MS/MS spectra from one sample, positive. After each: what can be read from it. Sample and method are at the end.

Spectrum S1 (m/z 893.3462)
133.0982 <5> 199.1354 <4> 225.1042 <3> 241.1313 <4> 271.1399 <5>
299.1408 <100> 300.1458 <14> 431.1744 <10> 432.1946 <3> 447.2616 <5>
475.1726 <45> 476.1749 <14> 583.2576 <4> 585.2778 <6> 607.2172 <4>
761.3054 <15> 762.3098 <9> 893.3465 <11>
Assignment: Likely formula C44H52N4O16 ([M+H]+, ion C44H53N4O16+). Confidence 0.77. Elutes at 4.3 min.
Structure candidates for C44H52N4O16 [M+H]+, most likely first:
- 4% C=CC1=C(C)C(=Cc2c(C)c(CCC(=O)O)c(Cc3[nH]c(C=C4NC(=O)C(C)=C4C=C)c(C)c3CCC(=O)OC3OCC(O)C(O)C3O)n2C2OC(C(=O)O)C(O)C(O)C2O)NC1=O (in silico)
- 3% C=CC1=C(C)C(=Cc2[nH]c(Cc3[nH]c(C=C4NC(=O)C(C)=C4C=C)c(C)c3CCC(=O)OC3OCC(O)C(O)C3O)c(CCC(=O)OC3OC(C(=O)O)C(O)C(O)C3O)c2C)NC1=O (in silico)
- 3% C=CC1=C(C)C(=Cc2c(C)c(CCC(=O)O)c(Cc3[nH]c(C=C4NC(=O)C(C)=C4C=C)c(C)c3CCC(=O)OC3OC(C(=O)O)C(O)C(O)C3O)n2C2OC(CO)C(O)C2O)NC1=O (in silico)
- 90% none of these
Peak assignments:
- 893.3465: precursor
- 761.3054: C39H45N4O12+
- 475.1726: C23H27N2O9+
- 299.1408: C20H17N3+•

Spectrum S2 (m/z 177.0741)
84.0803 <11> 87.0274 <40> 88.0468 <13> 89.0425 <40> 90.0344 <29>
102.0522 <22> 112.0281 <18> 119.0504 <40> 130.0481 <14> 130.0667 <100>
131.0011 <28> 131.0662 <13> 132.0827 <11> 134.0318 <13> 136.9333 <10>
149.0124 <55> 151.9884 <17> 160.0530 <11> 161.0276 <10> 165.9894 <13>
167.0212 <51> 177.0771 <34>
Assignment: Fragments with one fitting formula: 84.0803 C5H10N+. Elutes at 1.2 min.

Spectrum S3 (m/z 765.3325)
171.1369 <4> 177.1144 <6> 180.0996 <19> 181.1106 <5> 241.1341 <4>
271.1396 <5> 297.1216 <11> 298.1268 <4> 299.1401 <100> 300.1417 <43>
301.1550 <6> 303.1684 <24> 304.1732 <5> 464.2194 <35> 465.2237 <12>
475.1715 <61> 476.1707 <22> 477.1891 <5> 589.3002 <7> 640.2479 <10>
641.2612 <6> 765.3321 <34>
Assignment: Likely formula C39H48N4O12 ([M+H]+, ion C39H49N4O12+). Likely class: Tetrapyrroles and derivatives. Confidence 0.74. Elutes at 4.6 min.
Peak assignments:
- 765.3321: precursor
- 641.2612: C34H41O12+
- 476.1707: C27H26NO7+
- 475.1715: C23H27N2O9+
- 301.1550: C17H21N2O3+
- 299.1401: C17H19N2O3+
- 297.1216: C14H19NO6+•
- 177.1144: C9H13N4+

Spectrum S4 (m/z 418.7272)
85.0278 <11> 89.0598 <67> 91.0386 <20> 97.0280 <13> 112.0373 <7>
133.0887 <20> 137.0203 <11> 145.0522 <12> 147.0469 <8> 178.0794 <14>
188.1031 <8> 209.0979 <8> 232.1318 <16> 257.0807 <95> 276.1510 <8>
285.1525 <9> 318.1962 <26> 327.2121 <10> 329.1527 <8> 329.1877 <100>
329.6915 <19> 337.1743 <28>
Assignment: Fragments with one fitting formula: 91.0386 C3H7O3+, 89.0598 C4H9O2+. Often a marker: 89.0598 (polyethylene glycol unit); isomers are possible. Elutes at 2.9 min.

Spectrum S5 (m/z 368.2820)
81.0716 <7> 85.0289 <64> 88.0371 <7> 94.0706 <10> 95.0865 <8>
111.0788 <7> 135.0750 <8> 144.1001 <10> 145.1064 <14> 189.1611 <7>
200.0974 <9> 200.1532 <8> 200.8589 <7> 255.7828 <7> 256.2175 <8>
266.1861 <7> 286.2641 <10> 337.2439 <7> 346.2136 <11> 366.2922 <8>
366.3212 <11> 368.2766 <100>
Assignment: Fragments with one fitting formula: 85.0289 C4H5O2+. Elutes at 5.5 min.

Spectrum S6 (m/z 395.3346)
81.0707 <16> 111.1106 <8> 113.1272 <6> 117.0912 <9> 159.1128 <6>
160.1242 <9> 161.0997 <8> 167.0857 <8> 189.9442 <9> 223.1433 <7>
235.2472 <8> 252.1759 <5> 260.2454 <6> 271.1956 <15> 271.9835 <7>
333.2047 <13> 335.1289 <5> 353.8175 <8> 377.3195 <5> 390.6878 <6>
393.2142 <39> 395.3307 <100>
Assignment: Fragments with one fitting formula: 159.1128 C7H15N2O2+, 117.0912 C6H13O2+. Elutes at 9.3 min.

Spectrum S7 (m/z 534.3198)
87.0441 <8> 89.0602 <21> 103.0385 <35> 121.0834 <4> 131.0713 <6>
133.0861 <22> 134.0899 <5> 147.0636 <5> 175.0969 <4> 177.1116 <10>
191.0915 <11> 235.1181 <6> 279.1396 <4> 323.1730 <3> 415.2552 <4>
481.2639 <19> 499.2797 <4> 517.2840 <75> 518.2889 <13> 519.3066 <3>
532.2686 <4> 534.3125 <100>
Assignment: Fragments with one fitting formula: 103.0385 C4H7O3+, 89.0602 C4H9O2+, 87.0441 C4H7O2+. Often a marker: 89.0602 (polyethylene glycol unit); isomers are possible. Elutes at 2.9 min.

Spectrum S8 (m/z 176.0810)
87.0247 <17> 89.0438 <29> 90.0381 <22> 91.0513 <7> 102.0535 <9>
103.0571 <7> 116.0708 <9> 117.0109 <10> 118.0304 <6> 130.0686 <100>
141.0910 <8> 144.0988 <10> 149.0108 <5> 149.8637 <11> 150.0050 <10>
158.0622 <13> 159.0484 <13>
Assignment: Fragments with one fitting formula: 141.0910 C8H13O2+, 116.0708 C5H10NO2+. Elutes at 1.2 min.

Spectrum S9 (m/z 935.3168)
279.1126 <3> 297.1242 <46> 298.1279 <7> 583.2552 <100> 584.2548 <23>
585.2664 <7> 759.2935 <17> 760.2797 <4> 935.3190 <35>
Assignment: Ion formula probably C45H51N4O18+. Confidence 0.54. Elutes at 4.0 min.
Peak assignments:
- 935.3190: precursor
- 585.2664: C27H41N2O12+
- 297.1242: C17H17N2O3+

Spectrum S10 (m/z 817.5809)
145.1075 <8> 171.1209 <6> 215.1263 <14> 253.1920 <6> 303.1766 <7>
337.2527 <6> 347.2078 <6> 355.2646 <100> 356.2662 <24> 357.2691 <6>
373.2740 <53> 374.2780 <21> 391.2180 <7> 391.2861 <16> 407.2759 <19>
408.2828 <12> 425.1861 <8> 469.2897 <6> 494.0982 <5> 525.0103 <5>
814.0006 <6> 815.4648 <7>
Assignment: Ion formula probably C48H81O10+. Confidence 0.61. Elutes at 4.1 min.
Peak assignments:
- 408.2828: C31H36+•
- 373.2740: C24H37O3+
- 355.2646: C24H35O2+
- 347.2078: C17H31O7+
- 337.2527: C24H33O+

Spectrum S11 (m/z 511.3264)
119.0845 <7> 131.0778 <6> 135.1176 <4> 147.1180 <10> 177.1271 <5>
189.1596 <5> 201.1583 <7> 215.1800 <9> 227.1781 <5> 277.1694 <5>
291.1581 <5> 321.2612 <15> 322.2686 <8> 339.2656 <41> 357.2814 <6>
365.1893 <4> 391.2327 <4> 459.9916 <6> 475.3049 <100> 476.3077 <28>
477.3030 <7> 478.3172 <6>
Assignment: Ion formula probably C28H47O8+. Likely class: Steroids and steroid derivatives. Confidence 0.59. Elutes at 4.9 min.
Peak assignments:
- 475.3049: C28H43O6+
- 391.2327: C19H35O8+
- 215.1800: C16H23+
- 177.1271: C12H17O+
- 135.1176: C10H15+

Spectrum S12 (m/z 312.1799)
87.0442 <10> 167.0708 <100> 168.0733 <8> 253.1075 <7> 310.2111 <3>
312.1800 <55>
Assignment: Tentative formulas, best first: C16H26NO5+ (score 0.37, explains 40%). Fragments with one fitting formula: 167.0708 C9H11O3+, 87.0442 C4H7O2+. Elutes at 2.4 min.

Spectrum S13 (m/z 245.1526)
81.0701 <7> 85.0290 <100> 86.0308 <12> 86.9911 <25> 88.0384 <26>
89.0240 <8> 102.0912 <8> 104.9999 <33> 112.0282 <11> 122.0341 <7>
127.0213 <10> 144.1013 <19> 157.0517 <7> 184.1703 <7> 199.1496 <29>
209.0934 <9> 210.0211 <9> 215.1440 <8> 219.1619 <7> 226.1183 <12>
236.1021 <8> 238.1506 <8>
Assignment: Fragments with one fitting formula: 85.0290 C4H5O2+, 81.0701 C6H9+. Elutes at 4.5 min.

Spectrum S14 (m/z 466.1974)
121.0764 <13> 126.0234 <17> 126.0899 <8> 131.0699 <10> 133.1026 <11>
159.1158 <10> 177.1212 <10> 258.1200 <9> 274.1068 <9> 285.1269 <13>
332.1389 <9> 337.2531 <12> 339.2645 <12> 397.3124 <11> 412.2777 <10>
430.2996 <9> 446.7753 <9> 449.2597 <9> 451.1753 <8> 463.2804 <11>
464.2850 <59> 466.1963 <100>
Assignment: Fragments with one fitting formula: 131.0699 C6H11O3+, 121.0764 C7H9N2+. Elutes at 4.1 min.

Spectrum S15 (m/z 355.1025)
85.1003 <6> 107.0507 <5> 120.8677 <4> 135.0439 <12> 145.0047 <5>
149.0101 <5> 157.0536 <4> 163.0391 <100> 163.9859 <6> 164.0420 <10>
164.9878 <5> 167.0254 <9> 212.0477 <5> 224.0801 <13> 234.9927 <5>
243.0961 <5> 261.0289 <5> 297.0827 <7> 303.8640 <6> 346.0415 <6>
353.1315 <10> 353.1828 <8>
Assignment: Likely formula C16H18O9 ([M+H]+, ion C16H19O9+). Likely class: Cinnamic acids and derivatives. Confidence 0.78. Elutes at 1.6 min.
Peak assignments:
- 163.0391: C9H7O3+
- 135.0439: C8H7O2+
- 85.1003: C6H13+

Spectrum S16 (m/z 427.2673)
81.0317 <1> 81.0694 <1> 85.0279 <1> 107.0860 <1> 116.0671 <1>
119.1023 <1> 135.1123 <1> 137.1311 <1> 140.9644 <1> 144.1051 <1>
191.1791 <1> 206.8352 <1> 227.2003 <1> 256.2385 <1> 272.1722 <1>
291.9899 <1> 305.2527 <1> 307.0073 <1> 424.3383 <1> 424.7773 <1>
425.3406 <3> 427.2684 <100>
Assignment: Fragments with one fitting formula: 135.1123 C5H15N2O2+, 107.0860 C8H11+, 85.0279 C4H5O2+, 81.0694 C6H9+. Elutes at 6.8 min.

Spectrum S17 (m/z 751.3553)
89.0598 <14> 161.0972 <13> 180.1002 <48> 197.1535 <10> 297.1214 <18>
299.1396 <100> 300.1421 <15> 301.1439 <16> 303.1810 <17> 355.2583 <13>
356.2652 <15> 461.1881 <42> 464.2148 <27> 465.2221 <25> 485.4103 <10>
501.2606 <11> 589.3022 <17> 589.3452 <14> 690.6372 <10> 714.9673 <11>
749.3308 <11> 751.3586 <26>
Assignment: Neutral losses: C6H10O5 to 589.3022. Fragments with one fitting formula: 89.0598 C4H9O2+. Elutes at 4.7 min.

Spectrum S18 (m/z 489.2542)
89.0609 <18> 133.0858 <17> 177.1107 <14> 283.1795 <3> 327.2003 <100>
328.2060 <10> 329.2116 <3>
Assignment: Ion formula probably C20H41O13+. This ion alone may not settle the call. Confidence 0.90. Elutes at 2.2 min.
Peak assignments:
- 327.2003: C14H31O8+

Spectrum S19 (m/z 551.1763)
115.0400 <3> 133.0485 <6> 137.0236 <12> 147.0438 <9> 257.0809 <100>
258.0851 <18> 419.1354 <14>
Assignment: [M+H]+ of C26H30O13; probably Isoliquiritin apioside, O=C(C=Cc1ccc(OC2OC(CO)C(O)C(O)C2OC2OCC(O)(CO)C2O)cc1)c1ccc(O)cc1O or a near isomer. Likely class: Flavonoids. Confidence 0.71. Elutes at 3.4 min.
Structure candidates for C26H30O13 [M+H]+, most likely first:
- 26% Neoliquiritin 2''-apioside, O=C1CC(c2ccc(O)cc2)Oc2cc(OC3OC(CO)C(O)C(O)C3OC3OCC(O)(CO)C3O)ccc21
- 16% Liquiritin apioside, O=C1CC(c2ccc(OC3OC(CO)C(O)C(O)C3OC3OCC(O)(CO)C3O)cc2)Oc2cc(O)ccc21
- 9% Isoliquiritin apioside, O=C(C=Cc1ccc(OC2OC(CO)C(O)C(O)C2OC2OCC(O)(CO)C2O)cc1)c1ccc(O)cc1O
- 5% Liguiritigenin-7-O-apiosyl-4'-O-glucoside, O=C1CC(c2ccc(OC3OC(CO)C(O)C(O)C3O)cc2)Oc2cc(OC3OCC(O)(CO)C3O)ccc21
- 44% none of these
Peak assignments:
- 419.1354: C21H23O9+
- 257.0809: C15H13O4+
- 147.0438: C9H7O2+
- 137.0236: C7H5O3+

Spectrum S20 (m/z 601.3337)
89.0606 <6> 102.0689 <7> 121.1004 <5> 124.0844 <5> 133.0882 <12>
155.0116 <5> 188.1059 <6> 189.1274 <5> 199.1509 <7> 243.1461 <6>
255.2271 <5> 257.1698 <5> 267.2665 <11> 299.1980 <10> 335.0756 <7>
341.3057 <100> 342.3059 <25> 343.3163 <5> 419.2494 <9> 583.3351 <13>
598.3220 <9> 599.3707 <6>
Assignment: Likely the lipid LPI 18:0 (C27H53O12P, [M+H]+). Confidence 0.75. Elutes at 5.7 min.
Peak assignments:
- 341.3057: C21H41O3+
- 299.1980: C13H32O5P+
- 189.1274: C13H17O+
- 121.1004: C9H13+
- 89.0606: C4H9O2+

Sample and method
Species: Homo sapiens
Acquired on: maXis impact HD
Preparation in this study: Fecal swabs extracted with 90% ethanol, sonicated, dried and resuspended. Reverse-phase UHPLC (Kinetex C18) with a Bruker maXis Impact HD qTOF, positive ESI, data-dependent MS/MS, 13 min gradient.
Material: stool (fecal swab)
Extract: 90% ethanol-water
Method: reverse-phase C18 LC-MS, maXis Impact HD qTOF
Data set: American Gut Phase 1 - Metabolomics
Keywords: human, stool, fecal, metabolome
